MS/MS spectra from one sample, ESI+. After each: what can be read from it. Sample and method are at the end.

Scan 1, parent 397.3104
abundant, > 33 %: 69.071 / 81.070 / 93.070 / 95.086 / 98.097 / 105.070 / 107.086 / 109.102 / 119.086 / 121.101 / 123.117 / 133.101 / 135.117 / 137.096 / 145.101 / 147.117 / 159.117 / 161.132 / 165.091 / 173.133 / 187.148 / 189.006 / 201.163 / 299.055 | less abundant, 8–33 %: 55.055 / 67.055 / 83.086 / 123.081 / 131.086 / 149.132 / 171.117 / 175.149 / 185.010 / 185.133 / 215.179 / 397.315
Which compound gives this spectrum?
Low-mass fragments fit 173.133 C13H17+, 171.117 C13H15+, 161.132 C12H17+, 159.117 C12H15+, 149.132 C11H17+, 147.117 C11H15+, 145.101 C11H13+, 137.096 C9H13O+, 135.117 C10H15+, 133.101 C10H13+, 131.086 C10H11+, 123.117 C9H15+, 123.081 C8H11O+, 119.086 C9H11+, 109.102 C8H13+, 107.086 C8H11+, 105.070 C8H9+, 98.097 C6H12N+, 95.086 C7H11+, 93.070 C7H9+, 83.086 C6H11+, 81.070 C6H9+, 69.071 C5H9+, 67.055 C5H7+, 55.055 C4H7+. Elutes at 6.8 min.

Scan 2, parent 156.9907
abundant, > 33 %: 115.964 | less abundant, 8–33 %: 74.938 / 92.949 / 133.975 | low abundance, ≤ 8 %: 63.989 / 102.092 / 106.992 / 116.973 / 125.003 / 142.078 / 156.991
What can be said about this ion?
Likely inorganic or metal-containing ion. (p = 0.80). Elutes at 6.9 min.

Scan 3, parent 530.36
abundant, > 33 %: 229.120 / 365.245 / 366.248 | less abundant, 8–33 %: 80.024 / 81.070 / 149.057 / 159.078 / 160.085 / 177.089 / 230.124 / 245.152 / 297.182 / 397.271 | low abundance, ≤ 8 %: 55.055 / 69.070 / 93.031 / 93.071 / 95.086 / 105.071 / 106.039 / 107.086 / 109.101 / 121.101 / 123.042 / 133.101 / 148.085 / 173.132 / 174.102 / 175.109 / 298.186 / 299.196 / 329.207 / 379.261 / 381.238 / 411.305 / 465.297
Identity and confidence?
Low-mass fragments fit 107.086 C8H11+, 95.086 C7H11+, 93.071 C7H9+, 81.070 C6H9+, 69.070 C5H9+. Elutes at 6.9 min.

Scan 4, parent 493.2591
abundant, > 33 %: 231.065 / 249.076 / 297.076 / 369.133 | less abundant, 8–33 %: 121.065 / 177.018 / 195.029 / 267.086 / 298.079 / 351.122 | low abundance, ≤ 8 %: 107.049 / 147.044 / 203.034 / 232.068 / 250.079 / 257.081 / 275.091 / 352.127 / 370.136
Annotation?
Low-mass fragments fit 121.065 C8H9O+. Elutes at 6.9 min.

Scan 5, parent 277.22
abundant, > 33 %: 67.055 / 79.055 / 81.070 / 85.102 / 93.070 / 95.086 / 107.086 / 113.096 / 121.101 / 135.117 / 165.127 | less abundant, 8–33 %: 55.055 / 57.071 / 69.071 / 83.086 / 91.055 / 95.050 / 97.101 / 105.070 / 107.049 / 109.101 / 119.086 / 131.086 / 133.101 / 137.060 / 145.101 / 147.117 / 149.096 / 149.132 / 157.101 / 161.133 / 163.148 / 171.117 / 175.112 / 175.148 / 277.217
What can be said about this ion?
Low-mass fragments fit 85.102 C6H13+. Elutes at 7.0 min.

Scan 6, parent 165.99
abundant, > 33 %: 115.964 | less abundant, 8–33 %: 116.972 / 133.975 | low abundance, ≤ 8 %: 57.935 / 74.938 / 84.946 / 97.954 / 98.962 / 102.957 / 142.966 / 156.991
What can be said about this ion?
Likely inorganic or metal-containing ion. (p = 0.80). Elutes at 6.9 min.

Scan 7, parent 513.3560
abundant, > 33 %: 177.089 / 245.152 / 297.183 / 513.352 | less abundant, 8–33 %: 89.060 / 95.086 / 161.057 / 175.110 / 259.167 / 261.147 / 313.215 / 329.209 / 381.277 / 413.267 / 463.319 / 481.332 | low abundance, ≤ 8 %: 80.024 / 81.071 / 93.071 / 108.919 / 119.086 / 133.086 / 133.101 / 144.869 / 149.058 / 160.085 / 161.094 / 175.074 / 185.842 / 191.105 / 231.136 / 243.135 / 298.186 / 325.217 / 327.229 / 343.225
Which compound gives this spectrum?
Low-mass fragments fit 133.086 C6H13O3+, 95.086 C7H11+, 81.071 C6H9+. Elutes at 6.9 min.

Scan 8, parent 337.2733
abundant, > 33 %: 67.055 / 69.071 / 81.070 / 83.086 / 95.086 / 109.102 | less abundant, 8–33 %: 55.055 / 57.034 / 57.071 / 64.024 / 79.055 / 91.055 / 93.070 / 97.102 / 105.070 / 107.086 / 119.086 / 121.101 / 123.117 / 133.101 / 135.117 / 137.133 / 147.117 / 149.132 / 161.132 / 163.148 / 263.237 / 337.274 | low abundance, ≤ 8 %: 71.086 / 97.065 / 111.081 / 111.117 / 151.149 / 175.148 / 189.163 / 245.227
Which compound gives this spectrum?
Low-mass fragments fit 163.148 C12H19+, 161.132 C12H17+, 149.132 C11H17+, 147.117 C11H15+, 137.133 C10H17+, 135.117 C10H15+, 133.101 C10H13+, 123.117 C9H15+, 119.086 C9H11+, 109.102 C8H13+, 107.086 C8H11+, 105.070 C8H9+, 97.102 C7H13+, 97.065 C6H9O+, 95.086 C7H11+, 93.070 C7H9+, 91.055 C7H7+, 83.086 C6H11+, 81.070 C6H9+, 79.055 C6H7+. Elutes at 7.0 min.

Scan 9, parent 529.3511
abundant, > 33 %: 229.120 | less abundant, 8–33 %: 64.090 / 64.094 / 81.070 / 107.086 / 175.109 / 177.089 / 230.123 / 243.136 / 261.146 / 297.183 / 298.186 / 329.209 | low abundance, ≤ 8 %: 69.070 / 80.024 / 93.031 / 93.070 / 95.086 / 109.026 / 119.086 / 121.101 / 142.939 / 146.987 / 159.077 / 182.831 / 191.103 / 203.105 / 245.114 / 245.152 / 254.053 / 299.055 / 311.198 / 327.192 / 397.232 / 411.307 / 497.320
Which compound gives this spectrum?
Low-mass fragments fit 159.077 C6H11N2O3+, 119.086 C9H11+, 107.086 C8H11+, 95.086 C7H11+, 93.070 C7H9+, 81.070 C6H9+. Elutes at 6.9 min.

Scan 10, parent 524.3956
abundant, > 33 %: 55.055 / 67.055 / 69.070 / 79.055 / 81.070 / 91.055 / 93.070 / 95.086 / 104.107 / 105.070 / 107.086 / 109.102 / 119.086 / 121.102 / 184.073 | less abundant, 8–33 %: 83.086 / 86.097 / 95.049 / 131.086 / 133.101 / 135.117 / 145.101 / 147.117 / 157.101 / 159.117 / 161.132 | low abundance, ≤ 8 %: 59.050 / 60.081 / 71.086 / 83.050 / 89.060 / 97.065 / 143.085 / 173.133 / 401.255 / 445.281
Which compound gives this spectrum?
Low-mass fragments fit 173.133 C13H17+, 159.117 C12H15+, 157.101 C12H13+, 147.117 C11H15+, 145.101 C11H13+, 143.085 C11H11+, 135.117 C10H15+, 133.101 C10H13+, 131.086 C10H11+, 119.086 C9H11+, 109.102 C8H13+, 107.086 C8H11+, 105.070 C8H9+, 104.107 C5H14NO+, 97.065 C6H9O+, 95.086 C7H11+, 95.049 C6H7O+, 93.070 C7H9+, 91.055 C7H7+, 89.060 C4H9O2+, 86.097 C5H12N+, 83.086 C6H11+, 83.050 C5H7O+, 81.070 C6H9+, 79.055 C6H7+, 71.086 C5H11+, 69.070 C5H9+, 67.055 C5H7+, 60.081 C3H10N+, 59.050 C3H7O+. Elutes at 6.8 min.

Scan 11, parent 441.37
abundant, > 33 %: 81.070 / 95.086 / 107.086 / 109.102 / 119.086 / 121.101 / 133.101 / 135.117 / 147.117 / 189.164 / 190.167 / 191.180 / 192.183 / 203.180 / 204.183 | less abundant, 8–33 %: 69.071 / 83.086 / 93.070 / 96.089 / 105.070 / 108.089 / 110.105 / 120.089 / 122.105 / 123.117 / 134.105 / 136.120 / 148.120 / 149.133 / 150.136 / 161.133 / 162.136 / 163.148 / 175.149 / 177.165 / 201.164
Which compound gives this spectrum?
Low-mass fragments fit 163.148 C12H19+, 161.133 C12H17+, 149.133 C11H17+, 147.117 C11H15+, 135.117 C10H15+, 133.101 C10H13+, 123.117 C9H15+, 119.086 C9H11+, 109.102 C8H13+, 107.086 C8H11+, 105.070 C8H9+, 95.086 C7H11+, 93.070 C7H9+, 83.086 C6H11+, 81.070 C6H9+. Elutes at 7.0 min.

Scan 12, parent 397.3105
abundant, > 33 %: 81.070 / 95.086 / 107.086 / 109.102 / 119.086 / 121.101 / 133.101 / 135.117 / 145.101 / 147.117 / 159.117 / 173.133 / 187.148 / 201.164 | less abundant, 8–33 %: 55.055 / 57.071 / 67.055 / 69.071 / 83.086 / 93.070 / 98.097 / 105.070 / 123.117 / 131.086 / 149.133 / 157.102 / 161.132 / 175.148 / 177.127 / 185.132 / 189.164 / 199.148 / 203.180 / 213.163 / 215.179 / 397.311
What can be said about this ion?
Low-mass fragments fit 173.133 C13H17+, 161.132 C12H17+, 159.117 C12H15+, 149.133 C11H17+, 147.117 C11H15+, 145.101 C11H13+, 135.117 C10H15+, 133.101 C10H13+, 131.086 C10H11+, 123.117 C9H15+, 119.086 C9H11+, 109.102 C8H13+, 107.086 C8H11+, 105.070 C8H9+, 98.097 C6H12N+, 95.086 C7H11+, 93.070 C7H9+, 83.086 C6H11+, 81.070 C6H9+, 67.055 C5H7+. Elutes at 6.9 min.

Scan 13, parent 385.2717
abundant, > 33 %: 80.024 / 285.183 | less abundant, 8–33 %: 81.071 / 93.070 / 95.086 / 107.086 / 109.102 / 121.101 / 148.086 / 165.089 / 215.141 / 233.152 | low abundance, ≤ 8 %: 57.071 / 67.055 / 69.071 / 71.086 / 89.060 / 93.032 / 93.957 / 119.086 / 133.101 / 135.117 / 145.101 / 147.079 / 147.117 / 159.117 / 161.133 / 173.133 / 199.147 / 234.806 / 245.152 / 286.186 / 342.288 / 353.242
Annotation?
Low-mass fragments fit 147.117 C11H15+, 135.117 C10H15+, 133.101 C10H13+, 119.086 C9H11+, 109.102 C8H13+, 107.086 C8H11+, 95.086 C7H11+, 93.070 C7H9+, 89.060 C4H9O2+, 67.055 C5H7+. Elutes at 6.9 min.

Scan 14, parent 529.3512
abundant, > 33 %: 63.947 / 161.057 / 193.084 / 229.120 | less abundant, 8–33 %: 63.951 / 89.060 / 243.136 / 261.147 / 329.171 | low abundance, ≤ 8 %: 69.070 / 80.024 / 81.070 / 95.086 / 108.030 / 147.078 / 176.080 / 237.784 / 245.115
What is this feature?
Low-mass fragments fit 95.086 C7H11+, 89.060 C4H9O2+, 81.070 C6H9+, 80.024 C3H2N3+. Elutes at 7.0 min.

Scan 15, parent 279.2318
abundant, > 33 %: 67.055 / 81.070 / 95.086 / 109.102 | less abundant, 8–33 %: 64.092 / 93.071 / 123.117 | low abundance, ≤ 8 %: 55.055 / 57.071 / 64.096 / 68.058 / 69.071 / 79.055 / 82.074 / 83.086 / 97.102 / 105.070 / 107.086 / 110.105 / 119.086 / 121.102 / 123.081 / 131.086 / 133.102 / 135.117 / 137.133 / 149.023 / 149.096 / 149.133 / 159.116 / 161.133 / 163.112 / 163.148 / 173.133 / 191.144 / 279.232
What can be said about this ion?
Low-mass fragments fit 149.133 C11H17+, 137.133 C10H17+, 135.117 C10H15+, 133.102 C10H13+, 123.117 C9H15+, 109.102 C8H13+, 107.086 C8H11+, 95.086 C7H11+, 93.071 C7H9+, 81.070 C6H9+, 79.055 C6H7+, 69.071 C5H9+. Elutes at 6.9 min.

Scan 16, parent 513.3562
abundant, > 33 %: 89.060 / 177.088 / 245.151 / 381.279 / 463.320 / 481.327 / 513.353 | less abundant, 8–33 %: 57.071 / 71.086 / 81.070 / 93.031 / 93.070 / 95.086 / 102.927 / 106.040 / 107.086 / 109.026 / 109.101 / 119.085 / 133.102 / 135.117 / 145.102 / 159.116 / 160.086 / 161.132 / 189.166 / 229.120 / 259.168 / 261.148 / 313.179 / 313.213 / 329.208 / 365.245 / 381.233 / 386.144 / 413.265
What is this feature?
Low-mass fragments fit 161.132 C12H17+, 145.102 C11H13+, 135.117 C10H15+, 133.102 C10H13+, 119.085 C9H11+, 109.101 C8H13+, 107.086 C8H11+, 93.070 C7H9+, 89.060 C4H9O2+, 81.070 C6H9+, 71.086 C5H11+. Elutes at 7.0 min.

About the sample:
Sample origin: Euphorbiaceae
Acquired on: Q-Exactive Plus
Preparation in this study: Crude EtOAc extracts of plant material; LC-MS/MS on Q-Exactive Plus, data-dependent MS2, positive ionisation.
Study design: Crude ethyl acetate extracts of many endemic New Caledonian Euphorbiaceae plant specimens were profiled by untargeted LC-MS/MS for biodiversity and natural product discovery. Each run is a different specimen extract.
Setting: New Caledonia
Material: plant crude extract
Method: Q-Exactive Plus, ddMS2, positive mode
Extract: ethyl acetate
Project: New Caledonian Euphorbiaceae part2
